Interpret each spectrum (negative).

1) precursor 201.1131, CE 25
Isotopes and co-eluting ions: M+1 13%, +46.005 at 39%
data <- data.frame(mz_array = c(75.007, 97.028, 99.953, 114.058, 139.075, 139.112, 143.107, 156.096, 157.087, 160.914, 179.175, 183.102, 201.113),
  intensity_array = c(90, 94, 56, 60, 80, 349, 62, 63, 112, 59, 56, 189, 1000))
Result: Precursor loses H2O to 183.102. Fragments: 183.102 C10H15O3-, 157.087 C8H13O3-, 143.107 C8H15O2-, 139.075 C8H11O2-. Tentatively Sebacic acid, O=C(O)CCCCCCCCC(=O)O (C10H18O4, [M-H]-). Elutes at 21.0 min.

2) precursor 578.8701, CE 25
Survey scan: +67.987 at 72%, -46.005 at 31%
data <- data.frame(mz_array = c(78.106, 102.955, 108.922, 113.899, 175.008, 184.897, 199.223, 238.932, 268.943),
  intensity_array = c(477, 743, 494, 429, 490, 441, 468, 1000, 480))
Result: Reads as inorganic or metal-containing ion. Elutes at 21.0 min.

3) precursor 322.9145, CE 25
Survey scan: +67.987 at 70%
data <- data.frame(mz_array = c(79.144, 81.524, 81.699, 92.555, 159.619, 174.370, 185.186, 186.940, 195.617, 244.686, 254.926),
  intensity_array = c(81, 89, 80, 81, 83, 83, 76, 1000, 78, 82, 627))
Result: Likely salt cluster ion: C2H6O7F3Na2K2-. Elutes at 21.2 min.

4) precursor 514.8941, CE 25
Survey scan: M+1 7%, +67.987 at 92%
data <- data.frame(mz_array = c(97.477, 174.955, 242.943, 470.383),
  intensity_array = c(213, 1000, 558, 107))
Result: Reads as inorganic or metal-containing ion. A better scan would help confirm this. Elutes at 21.3 min.

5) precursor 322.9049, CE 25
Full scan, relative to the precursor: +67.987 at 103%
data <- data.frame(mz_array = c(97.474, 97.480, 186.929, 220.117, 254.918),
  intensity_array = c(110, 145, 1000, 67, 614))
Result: Reads as inorganic or metal-containing ion. A better scan would help confirm this. Elutes at 20.8 min.

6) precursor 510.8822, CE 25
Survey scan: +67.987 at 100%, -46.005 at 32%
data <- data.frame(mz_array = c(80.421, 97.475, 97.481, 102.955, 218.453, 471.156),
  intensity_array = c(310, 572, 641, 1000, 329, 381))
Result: Reads as inorganic or metal-containing ion. A better scan would help confirm this. Elutes at 21.0 min.

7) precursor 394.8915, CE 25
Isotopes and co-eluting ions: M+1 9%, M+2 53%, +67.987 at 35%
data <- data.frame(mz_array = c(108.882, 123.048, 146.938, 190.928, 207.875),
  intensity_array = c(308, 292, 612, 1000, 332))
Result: Reads as inorganic or metal-containing ion. Elutes at 20.9 min.

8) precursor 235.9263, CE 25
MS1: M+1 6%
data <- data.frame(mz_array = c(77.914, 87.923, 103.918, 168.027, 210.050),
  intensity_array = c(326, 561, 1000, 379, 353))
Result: Reads as inorganic or metal-containing ion. Elutes at 21.1 min.

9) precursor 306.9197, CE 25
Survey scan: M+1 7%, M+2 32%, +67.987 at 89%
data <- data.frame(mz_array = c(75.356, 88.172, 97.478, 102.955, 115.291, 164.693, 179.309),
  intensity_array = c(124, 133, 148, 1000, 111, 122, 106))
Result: Likely salt cluster ion: C4H4O8ClNa4-. A better scan would help confirm this. Elutes at 20.8 min.

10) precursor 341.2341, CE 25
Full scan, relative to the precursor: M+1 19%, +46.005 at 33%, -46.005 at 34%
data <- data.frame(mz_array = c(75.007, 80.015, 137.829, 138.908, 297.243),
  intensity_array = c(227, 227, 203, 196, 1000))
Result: Precursor loses CO2 to 297.243. The ion is C19H33O5-. A better scan would help confirm this. Elutes at 21.0 min.

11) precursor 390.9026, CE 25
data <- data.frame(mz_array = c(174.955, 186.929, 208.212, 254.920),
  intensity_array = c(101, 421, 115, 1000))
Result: Reads as inorganic or metal-containing ion. The spectrum may be mixed. Elutes at 20.9 min.

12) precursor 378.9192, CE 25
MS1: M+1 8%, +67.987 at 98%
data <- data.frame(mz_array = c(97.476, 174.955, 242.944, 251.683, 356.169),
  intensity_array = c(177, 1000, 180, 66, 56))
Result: Reads as inorganic or metal-containing ion. A better scan would help confirm this. Elutes at 20.9 min.

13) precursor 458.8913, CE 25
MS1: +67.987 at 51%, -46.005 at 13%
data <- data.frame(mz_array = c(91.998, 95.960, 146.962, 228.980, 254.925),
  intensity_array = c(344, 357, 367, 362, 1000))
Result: Reads as inorganic or metal-containing ion. Elutes at 21.2 min.

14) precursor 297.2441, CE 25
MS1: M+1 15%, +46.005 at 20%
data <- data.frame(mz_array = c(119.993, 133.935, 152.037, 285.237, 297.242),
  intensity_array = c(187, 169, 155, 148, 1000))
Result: Ion formula probably C18H33O3-. Possibly formed in the source. Elutes at 21.1 min.

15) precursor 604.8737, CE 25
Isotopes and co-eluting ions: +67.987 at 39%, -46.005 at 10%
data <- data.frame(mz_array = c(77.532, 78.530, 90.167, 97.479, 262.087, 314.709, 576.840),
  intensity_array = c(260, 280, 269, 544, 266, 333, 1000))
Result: Reads as inorganic or metal-containing ion. A better scan would help confirm this. Elutes at 20.9 min.

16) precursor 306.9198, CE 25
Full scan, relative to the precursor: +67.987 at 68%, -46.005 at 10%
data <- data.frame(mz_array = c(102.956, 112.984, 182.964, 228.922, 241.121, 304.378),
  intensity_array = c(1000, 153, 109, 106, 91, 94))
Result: Reads as inorganic or metal-containing ion. Elutes at 20.9 min.

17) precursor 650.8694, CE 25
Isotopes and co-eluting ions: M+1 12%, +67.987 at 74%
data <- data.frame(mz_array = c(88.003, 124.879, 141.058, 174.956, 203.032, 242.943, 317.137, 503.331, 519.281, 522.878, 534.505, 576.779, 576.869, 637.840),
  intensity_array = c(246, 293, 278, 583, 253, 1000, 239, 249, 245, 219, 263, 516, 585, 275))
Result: Reads as inorganic or metal-containing ion. Elutes at 21.2 min.

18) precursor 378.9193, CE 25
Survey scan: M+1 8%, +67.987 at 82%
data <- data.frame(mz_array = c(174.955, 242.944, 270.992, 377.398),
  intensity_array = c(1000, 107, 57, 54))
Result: Reads as inorganic or metal-containing ion. Elutes at 21.2 min.

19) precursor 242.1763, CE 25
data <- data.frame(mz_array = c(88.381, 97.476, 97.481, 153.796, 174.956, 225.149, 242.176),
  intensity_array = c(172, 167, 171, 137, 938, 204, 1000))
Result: Precursor loses NH3 to 225.149. Ion formula probably C13H24NO3-. A better scan would help confirm this. Much of the strong signal is not assigned to this ion. Elutes at 21.1 min.

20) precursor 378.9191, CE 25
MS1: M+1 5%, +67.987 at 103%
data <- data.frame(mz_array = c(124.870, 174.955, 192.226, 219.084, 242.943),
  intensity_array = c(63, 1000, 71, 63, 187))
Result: Reads as inorganic or metal-containing ion. Elutes at 20.8 min.

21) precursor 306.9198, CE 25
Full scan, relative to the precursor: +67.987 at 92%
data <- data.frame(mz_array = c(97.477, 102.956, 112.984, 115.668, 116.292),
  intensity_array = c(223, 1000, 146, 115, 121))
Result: Likely salt cluster ion: C4H4O8ClNa4-. Elutes at 21.0 min.

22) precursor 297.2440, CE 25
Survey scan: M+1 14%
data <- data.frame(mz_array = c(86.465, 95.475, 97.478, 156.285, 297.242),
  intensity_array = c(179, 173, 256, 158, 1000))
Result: Ion formula probably C18H33O3-. Possibly formed in the source. Elutes at 21.3 min.

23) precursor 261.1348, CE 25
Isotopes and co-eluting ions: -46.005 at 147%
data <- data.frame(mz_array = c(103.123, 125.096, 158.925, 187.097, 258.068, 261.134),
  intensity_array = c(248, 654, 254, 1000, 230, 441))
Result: Ion formula probably C12H21O6-. Elutes at 21.3 min.

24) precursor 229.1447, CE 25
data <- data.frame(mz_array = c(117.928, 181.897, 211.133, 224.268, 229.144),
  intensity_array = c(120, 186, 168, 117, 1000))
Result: Precursor loses H2O to 211.133. Ion C12H21O4-, likely [M-H]- of C12H22O4; structure open. The spectrum may be mixed. Elutes at 21.0 min.

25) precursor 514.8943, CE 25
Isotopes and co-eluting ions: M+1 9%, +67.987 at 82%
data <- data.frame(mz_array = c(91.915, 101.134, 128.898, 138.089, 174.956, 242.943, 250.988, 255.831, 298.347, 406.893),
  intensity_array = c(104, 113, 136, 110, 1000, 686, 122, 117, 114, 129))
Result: Reads as inorganic or metal-containing ion. Elutes at 21.0 min.

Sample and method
Organism or sample type: Homo sapiens
Instrument: Thermo Q Exactive Orbitrap
Sample metadata: blank injection
Sample: medium: DMEM with 10% fetal bovine serum; material: renal cancer cells; genotype: control shRNA (shNC); method: negative ion mode; strain: RCC4; extract: methanol-chloroform lipid extraction
Dataset: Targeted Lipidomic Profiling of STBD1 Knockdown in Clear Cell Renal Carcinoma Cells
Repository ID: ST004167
